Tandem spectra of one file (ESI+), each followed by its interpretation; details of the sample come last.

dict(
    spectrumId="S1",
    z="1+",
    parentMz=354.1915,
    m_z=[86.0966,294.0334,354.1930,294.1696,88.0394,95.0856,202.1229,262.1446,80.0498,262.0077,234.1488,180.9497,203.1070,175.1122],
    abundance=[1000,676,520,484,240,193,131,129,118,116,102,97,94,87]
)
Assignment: By mass alone: 95.0856 C7H11+, 88.0394 C3H6NO2+, 86.0966 C5H12N+, 80.0498 C5H6N+. It comes off at 413 s.

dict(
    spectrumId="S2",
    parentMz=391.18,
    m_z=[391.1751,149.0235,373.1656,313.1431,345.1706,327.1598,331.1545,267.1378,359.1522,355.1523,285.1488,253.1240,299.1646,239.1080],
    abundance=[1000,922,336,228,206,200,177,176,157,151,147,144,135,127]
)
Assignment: Not annotated. It comes off at 398 s.

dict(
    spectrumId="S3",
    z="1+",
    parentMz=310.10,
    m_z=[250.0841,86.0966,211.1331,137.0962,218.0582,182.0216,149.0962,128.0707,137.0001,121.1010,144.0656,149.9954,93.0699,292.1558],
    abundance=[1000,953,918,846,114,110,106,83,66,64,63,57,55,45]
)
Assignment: By mass alone: 144.0656 C6H10NO3+, 128.0707 C6H10NO2+, 93.0699 C7H9+, 86.0966 C5H12N+. It comes off at 402 s.

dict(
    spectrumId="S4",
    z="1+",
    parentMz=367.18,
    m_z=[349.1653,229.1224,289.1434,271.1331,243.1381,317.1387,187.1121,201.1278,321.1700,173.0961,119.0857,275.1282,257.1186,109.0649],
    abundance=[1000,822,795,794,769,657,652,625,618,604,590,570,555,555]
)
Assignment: Reads as calcium adduct ion (CaC18H31O5+). (p = 0.50). It comes off at 416 s.

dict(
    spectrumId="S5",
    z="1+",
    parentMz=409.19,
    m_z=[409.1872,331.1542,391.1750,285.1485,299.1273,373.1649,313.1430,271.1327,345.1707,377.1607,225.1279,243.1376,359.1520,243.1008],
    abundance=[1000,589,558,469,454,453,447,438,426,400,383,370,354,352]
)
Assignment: Reads as calcium adduct ion (CaC17H36NO5Cl+). (p = 0.80). It comes off at 407 s.

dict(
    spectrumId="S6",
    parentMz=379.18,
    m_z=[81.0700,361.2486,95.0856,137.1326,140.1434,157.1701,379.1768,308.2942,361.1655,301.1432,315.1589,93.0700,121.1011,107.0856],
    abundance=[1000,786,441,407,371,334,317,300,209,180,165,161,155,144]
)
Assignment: By mass alone: 157.1701 C9H21N2+, 140.1434 C9H18N+, 137.1326 C10H17+, 121.1011 C9H13+, 107.0856 C8H11+, 95.0856 C7H11+, 93.0700 C7H9+, 81.0700 C6H9+. It comes off at 378 s.

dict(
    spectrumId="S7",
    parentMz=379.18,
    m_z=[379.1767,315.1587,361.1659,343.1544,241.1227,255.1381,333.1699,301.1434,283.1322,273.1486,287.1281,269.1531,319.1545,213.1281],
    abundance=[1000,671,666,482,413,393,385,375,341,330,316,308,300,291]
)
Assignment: Reads as calcium adduct ion (CaC16H34NO4Cl+). (p = 0.53). It comes off at 366 s.

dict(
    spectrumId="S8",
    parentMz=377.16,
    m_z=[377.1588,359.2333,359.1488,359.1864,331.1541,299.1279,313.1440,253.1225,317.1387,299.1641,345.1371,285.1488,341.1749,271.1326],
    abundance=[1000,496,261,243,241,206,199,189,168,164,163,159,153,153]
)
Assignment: Unknown. It comes off at 390 s.

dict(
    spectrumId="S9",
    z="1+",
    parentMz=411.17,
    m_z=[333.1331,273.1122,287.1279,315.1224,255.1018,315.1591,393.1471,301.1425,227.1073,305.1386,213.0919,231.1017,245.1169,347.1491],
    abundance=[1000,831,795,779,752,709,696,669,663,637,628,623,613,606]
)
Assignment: Reads as calcium adduct ion (CaC16H34NO6Cl+). (p = 0.64). It comes off at 392 s.

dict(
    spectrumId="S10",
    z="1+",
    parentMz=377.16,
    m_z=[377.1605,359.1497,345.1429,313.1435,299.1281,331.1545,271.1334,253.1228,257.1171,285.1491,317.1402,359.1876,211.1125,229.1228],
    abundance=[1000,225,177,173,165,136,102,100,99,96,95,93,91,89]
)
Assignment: No annotation. It comes off at 360 s.

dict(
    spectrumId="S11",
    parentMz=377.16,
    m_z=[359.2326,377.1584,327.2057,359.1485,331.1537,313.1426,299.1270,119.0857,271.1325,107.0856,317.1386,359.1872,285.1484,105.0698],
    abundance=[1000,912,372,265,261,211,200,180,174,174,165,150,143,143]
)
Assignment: By mass alone: 119.0857 C9H11+, 107.0856 C8H11+, 105.0698 C8H9+. It comes off at 380 s.

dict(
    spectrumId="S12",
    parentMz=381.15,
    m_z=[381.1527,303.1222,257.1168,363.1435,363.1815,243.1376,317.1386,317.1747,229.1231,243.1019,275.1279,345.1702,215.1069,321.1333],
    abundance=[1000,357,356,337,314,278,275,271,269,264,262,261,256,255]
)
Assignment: Reads as calcium adduct ion (CaC14H31NO6S+). (p = 0.60). It comes off at 379 s.

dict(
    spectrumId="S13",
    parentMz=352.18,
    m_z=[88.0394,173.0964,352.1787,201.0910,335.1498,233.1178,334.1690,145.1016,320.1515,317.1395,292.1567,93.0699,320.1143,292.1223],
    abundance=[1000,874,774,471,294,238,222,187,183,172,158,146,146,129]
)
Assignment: Reads as calcium adduct ion (CaC17H30NO4+). (p = 0.68). It comes off at 371 s.

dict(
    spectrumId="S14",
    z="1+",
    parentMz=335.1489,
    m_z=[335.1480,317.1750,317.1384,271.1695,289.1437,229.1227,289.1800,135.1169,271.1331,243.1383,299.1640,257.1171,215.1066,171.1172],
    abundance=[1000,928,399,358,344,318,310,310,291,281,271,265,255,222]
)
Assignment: By mass alone: 171.1172 C13H15+, 135.1169 C10H15+. It comes off at 387 s.

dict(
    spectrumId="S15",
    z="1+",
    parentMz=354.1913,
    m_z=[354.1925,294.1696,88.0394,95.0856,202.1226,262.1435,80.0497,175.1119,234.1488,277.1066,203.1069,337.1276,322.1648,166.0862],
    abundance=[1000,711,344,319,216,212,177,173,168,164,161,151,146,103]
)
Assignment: By mass alone: 95.0856 C7H11+, 88.0394 C3H6NO2+, 80.0497 C5H6N+. It comes off at 394 s.

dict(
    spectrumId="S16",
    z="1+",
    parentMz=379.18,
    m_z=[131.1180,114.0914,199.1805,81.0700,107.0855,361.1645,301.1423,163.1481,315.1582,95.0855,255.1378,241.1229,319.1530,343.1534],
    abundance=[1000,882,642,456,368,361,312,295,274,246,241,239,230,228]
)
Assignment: By mass alone: 163.1481 C12H19+, 131.1180 C6H15N2O+, 114.0914 C6H12NO+, 107.0855 C8H11+, 95.0855 C7H11+, 81.0700 C6H9+. It comes off at 405 s.

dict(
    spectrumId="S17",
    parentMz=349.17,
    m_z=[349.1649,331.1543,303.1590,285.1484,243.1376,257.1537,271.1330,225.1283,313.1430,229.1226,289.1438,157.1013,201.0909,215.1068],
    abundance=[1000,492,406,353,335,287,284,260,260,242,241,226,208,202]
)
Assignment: Reads as calcium adduct ion (CaC15H32NO3Cl+). (p = 0.51). It comes off at 390 s.

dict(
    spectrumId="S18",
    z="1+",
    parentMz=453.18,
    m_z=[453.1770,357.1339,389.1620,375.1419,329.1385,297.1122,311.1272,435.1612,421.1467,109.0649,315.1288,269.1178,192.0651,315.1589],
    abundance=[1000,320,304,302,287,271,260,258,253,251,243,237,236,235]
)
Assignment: Reads as metal adduct ion. (p = 0.60). It comes off at 367 s.

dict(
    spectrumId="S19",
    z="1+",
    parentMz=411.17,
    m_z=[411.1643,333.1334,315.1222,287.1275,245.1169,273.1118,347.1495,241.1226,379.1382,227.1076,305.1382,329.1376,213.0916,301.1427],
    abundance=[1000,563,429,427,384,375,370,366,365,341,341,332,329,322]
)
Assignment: Reads as calcium adduct ion (CaC16H34NO6Cl+). (p = 0.74). It comes off at 370 s.

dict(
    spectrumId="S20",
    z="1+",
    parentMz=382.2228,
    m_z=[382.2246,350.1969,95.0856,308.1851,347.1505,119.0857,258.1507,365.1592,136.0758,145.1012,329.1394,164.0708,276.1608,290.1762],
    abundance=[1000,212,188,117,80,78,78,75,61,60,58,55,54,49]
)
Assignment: By mass alone: 136.0758 C8H10NO+, 119.0857 C9H11+, 95.0856 C7H11+. It comes off at 383 s.

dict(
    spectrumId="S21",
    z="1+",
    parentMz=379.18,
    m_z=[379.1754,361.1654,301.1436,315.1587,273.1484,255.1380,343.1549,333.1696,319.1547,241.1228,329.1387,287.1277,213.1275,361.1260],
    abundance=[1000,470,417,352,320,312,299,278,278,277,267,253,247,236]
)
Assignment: Reads as calcium adduct ion (CaC16H34NO4Cl+). (p = 0.55). It comes off at 400 s.

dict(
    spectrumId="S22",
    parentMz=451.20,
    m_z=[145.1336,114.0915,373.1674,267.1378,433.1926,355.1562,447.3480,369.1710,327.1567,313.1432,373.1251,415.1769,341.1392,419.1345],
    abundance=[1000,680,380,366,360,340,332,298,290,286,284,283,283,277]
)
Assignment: By mass alone: 145.1336 C7H17N2O+, 114.0915 C6H12NO+. It comes off at 371 s.

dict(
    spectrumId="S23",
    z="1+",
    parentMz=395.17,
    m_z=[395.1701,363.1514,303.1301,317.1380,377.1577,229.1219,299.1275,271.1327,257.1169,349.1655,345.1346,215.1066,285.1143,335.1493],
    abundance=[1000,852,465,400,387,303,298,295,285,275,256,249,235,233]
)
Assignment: Unknown. It comes off at 401 s.

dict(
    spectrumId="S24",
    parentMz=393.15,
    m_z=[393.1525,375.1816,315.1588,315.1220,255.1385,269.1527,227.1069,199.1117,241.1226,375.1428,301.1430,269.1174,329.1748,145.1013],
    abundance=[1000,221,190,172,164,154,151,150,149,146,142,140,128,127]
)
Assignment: Reads as calcium adduct ion (CaC15H31NO6S+). (p = 0.69). It comes off at 414 s.

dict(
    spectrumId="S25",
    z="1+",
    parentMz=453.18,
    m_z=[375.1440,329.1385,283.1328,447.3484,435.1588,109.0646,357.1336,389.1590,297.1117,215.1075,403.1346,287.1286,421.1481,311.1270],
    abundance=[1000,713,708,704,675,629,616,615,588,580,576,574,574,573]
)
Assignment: Reads as metal adduct ion. (p = 0.60). It comes off at 383 s.

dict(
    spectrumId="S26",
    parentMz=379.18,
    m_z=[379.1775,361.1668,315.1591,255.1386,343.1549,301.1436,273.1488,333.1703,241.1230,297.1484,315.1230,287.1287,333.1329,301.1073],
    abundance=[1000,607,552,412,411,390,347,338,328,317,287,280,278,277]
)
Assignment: Reads as calcium adduct ion (CaC16H34NO4Cl+). (p = 0.53). It comes off at 358 s.

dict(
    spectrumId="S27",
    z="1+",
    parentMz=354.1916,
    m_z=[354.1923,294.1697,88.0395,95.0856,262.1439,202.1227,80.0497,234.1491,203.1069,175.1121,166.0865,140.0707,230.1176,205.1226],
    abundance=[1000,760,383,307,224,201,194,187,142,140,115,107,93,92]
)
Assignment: By mass alone: 140.0707 C7H10NO2+, 95.0856 C7H11+, 88.0395 C3H6NO2+, 80.0497 C5H6N+. It comes off at 364 s.

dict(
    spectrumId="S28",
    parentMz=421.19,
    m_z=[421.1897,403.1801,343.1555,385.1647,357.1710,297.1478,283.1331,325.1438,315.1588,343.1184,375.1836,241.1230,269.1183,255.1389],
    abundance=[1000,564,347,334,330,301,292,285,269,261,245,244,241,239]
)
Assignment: Reads as metal adduct ion. (p = 0.62). It comes off at 368 s.

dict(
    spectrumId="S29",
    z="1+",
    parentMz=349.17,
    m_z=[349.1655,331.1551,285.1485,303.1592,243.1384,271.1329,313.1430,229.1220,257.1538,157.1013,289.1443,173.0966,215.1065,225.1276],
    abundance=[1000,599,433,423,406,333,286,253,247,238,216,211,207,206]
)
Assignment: Reads as calcium adduct ion (CaC13H31N3O3S+). (p = 0.57). It comes off at 369 s.

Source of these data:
Source given for the study: environmental samples
Mass spectrometer: Q Exactive
Extract: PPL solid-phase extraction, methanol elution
Latitude and longitude as deposited: 34.85 N, 121.45 W
Material: seawater dissolved organic matter
Method: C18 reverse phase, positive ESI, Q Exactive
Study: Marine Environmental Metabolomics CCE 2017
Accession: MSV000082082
